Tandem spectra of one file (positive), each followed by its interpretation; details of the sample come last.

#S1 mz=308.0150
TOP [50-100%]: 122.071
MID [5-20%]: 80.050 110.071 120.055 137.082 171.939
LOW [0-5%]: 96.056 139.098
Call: C11H11BrN5O+; most likely C11H10BrN5O as [M+H]+. No structure assigned. Observed at 182 s.
Assigned peaks: 171.939 C5H3BrNO+; 137.082 C6H9N4+; 122.071 C6H8N3+; 120.055 C6H6N3+; 110.071 C5H8N3+; 80.050 C5H6N+

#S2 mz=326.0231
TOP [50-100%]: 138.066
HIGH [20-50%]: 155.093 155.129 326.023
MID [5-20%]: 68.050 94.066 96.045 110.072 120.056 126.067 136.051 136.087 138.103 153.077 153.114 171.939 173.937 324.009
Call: Small ions: 94.066 C6H8N+, 68.050 C4H6N+. No confident formula. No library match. Observed at 265 s.

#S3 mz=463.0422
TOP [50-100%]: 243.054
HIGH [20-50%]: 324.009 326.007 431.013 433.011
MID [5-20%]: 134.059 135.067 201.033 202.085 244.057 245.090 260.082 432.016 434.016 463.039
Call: Ranked ion formulas (unconfirmed): C14H17N4O10P2+, score 0.10. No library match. Observed at 289 s.

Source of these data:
Species: Axinella (sponge)
Preparation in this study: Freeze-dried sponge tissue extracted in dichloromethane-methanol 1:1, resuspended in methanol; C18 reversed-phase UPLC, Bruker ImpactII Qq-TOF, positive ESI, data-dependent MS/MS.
Extract: dichloromethane-methanol (1:1)
Setting: Solomon Islands
Method: C18 reversed phase, positive ESI, Bruker ImpactII Qq-TOF
Material: frozen sponge tissue
Data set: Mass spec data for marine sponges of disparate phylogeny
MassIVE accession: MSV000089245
